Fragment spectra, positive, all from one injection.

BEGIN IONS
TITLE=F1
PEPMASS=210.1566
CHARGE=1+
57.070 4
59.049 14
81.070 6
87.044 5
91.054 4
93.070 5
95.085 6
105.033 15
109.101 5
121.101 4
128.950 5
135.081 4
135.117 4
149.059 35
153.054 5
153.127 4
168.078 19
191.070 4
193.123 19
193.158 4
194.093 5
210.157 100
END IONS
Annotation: Ion formula probably C13H21O2+. What was isolated is the M+1 isotope of that ion. Elutes at 633 s.

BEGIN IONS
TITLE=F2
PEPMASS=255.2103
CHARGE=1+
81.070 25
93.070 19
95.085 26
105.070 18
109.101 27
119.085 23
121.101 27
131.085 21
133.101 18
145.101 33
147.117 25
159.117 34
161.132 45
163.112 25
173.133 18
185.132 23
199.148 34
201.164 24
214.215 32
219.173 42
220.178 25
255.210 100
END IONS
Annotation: Ion formula probably C19H27+. Elutes at 637 s.
Assigned peaks: 255.210 precursor; 201.164 C15H21+; 199.148 C15H19+; 185.132 C14H17+; 173.133 C13H17+; 161.132 C12H17+; 159.117 C12H15+; 147.117 C11H15+; 145.101 C11H13+; 133.101 C10H13+; 131.085 C10H11+; 121.101 C9H13+; 119.085 C9H11+; 109.101 C8H13+; 105.070 C8H9+; 95.085 C7H11+; 93.070 C7H9+; 81.070 C6H9+

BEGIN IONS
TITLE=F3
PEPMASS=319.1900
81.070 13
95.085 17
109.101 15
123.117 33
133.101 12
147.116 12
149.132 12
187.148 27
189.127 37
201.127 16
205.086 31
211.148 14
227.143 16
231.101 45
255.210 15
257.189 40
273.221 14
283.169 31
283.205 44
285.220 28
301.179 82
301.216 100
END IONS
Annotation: Ion C19H27O4+, likely [M+H]+ of C19H26O4; structure open. Elutes at 637 s.
Assigned peaks: 301.179 C19H25O3+; 283.169 C19H23O2+; 257.189 C18H25O+; 231.101 C14H15O3+; 227.143 C16H19O+; 211.148 C16H19+; 205.086 C12H13O3+; 201.127 C14H17O+; 189.127 C13H17O+; 187.148 C14H19+; 149.132 C11H17+; 147.116 C11H15+; 133.101 C10H13+; 123.117 C9H15+; 109.101 C8H13+; 95.085 C7H11+; 81.070 C6H9+

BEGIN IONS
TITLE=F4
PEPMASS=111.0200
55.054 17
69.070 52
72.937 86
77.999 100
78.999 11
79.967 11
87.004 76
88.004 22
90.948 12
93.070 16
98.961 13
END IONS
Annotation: Not annotated. Elutes at 639 s.

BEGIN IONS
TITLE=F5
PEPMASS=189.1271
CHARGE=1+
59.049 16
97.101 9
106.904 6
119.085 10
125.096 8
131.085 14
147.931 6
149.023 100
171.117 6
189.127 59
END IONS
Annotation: Ion formula probably C13H17O+. Elutes at 642 s.

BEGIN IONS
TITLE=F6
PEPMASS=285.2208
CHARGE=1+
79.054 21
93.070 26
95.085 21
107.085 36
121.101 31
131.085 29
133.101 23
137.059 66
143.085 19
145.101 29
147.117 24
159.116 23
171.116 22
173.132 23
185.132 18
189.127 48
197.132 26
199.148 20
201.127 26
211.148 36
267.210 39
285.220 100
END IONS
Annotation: Ion formula C20H29O+; adduct and structure open. Elutes at 643 s.
Assigned peaks: 285.220 precursor; 267.210 C20H27+; 211.148 C16H19+; 201.127 C14H17O+; 199.148 C15H19+; 197.132 C15H17+; 189.127 C13H17O+; 185.132 C14H17+; 173.132 C13H17+; 171.116 C13H15+; 159.116 C12H15+; 147.117 C11H15+; 145.101 C11H13+; 143.085 C11H11+; 133.101 C10H13+; 131.085 C10H11+; 121.101 C9H13+; 107.085 C8H11+; 95.085 C7H11+; 93.070 C7H9+; 79.054 C6H7+

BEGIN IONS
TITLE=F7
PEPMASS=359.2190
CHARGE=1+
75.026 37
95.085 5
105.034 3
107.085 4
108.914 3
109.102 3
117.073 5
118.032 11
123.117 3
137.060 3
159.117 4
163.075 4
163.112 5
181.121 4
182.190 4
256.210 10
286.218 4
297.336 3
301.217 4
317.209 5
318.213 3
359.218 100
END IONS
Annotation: Ion formula probably C17H36KO5+. This ion alone may not settle the call. Elutes at 643 s.

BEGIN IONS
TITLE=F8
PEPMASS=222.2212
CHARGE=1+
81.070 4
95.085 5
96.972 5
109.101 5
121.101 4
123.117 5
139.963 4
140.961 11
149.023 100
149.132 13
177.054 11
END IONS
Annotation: Ion C15H28N+, likely [M+NH4]+ of C15H24; structure open. Much of the strong signal is not assigned to this ion. Elutes at 643 s.

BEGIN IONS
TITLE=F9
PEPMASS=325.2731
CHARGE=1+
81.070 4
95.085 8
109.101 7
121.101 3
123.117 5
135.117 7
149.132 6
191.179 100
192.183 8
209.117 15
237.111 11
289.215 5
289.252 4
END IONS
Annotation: Ion C20H37O3+, likely [M+H]+ of C20H36O3; structure open. Likely class: Prenol lipids. Elutes at 646 s.
Possible structures for C20H36O3 [M+H]+ (probability): CC(=CCO)C(O)CC1C(C)(O)CCC2C(C)(C)CCCC21C (6%); CC1CCC2C(C)(C)CCCC2(C)C1(O)CC(=O)OC(C)(C)C (5%); other (89%)
Assigned peaks: 191.179 C14H23+; 149.132 C11H17+; 135.117 C10H15+; 123.117 C9H15+; 109.101 C8H13+; 95.085 C7H11+

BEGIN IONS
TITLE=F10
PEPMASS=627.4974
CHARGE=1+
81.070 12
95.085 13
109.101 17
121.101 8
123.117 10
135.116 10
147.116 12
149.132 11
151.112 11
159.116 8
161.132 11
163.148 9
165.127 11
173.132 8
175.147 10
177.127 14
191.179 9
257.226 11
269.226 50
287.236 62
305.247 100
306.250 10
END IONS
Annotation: Ion formula probably C40H67O5+. Elutes at 646 s.
Possible structures for C40H66O5 [M+H]+ (probability): 2-methoxy-12-methyloctadec-17-en-5-ynoyl anhydride, C=CCCCCC(C)CCCCCC#CCCC(OC)C(=O)OC(=O)C(CCC#CCCCCCC(C)CCCCC=C)OC (19%); other (81%)
Assigned peaks: 305.247 C20H33O2+; 287.236 C20H31O+; 269.226 C20H29+; 257.226 C19H29+; 191.179 C14H23+; 177.127 C12H17O+; 175.147 C13H19+; 173.132 C13H17+; 165.127 C11H17O+; 163.148 C12H19+; 161.132 C12H17+; 159.116 C12H15+; 151.112 C10H15O+; 149.132 C11H17+; 147.116 C11H15+; 135.116 C10H15+; 123.117 C9H15+; 121.101 C9H13+; 109.101 C8H13+; 95.085 C7H11+; 81.070 C6H9+

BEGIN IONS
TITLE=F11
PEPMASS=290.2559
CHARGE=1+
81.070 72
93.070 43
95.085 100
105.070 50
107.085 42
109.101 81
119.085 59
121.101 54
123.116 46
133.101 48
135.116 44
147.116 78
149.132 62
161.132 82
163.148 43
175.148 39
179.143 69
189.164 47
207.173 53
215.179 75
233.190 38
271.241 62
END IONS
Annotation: By mass alone: 123.116 C9H15+, 109.101 C8H13+, 95.085 C7H11+, 81.070 C6H9+. Elutes at 647 s.

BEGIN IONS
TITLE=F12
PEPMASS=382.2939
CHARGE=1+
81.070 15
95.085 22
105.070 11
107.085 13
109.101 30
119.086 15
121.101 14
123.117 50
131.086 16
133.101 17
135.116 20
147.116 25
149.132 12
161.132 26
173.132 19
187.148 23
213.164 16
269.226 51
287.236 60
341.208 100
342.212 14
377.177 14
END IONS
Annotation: Ion formula probably C22H40NO4+. Elutes at 647 s.
Assigned peaks: 287.236 C20H31O+; 269.226 C20H29+; 187.148 C14H19+; 173.132 C13H17+; 161.132 C12H17+; 149.132 C11H17+; 147.116 C11H15+; 135.116 C10H15+; 133.101 C10H13+; 131.086 C10H11+; 123.117 C9H15+; 121.101 C9H13+; 119.086 C9H11+; 109.101 C8H13+; 107.085 C8H11+; 105.070 C8H9+; 95.085 C7H11+; 81.070 C6H9+

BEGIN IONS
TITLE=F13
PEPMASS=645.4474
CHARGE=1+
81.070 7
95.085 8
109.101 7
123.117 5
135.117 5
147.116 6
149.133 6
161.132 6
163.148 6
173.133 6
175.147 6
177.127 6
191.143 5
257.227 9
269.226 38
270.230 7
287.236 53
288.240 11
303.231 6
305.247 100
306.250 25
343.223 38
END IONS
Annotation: Tentative formulas, best first: C37H61N2O7+ (97% of fragment height). By mass alone: 173.133 C13H17+, 163.148 C12H19+, 161.132 C12H17+, 149.133 C11H17+, 147.116 C11H15+, 135.117 C10H15+, 123.117 C9H15+, 109.101 C8H13+, 95.085 C7H11+, 81.070 C6H9+. Elutes at 648 s.

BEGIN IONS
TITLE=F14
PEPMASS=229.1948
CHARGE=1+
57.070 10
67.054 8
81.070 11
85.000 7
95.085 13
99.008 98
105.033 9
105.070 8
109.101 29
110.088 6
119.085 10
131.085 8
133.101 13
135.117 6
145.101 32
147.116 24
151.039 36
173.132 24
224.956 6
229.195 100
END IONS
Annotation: Ion formula C17H25+; adduct and structure open. A better scan would help confirm this. Elutes at 649 s.
Assigned peaks: 229.195 precursor; 173.132 C13H17+; 147.116 C11H15+; 145.101 C11H13+; 135.117 C10H15+; 133.101 C10H13+; 131.085 C10H11+; 119.085 C9H11+; 109.101 C8H13+; 105.070 C8H9+; 95.085 C7H11+; 81.070 C6H9+; 67.054 C5H7+; 57.070 C4H9+

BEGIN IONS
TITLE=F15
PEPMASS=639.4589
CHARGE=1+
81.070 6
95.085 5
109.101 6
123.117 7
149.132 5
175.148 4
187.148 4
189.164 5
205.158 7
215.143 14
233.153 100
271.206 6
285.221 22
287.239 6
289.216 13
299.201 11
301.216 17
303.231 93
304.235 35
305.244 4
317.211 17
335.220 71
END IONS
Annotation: By mass alone: 149.132 C11H17+, 123.117 C9H15+, 109.101 C8H13+, 81.070 C6H9+. Elutes at 650 s.

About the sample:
The study covers: Aspergillaceae sp., Meruliaceae sp.
MS platform: Q Exactive Plus
Study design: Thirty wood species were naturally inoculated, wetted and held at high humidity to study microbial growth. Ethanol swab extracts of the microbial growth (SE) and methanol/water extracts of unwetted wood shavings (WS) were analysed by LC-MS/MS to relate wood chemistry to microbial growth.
Material: unwetted wood shavings
Extract: 50/50 methanol/water
Project: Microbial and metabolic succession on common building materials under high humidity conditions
Keywords: metabolomics, built environment, wood
Accession: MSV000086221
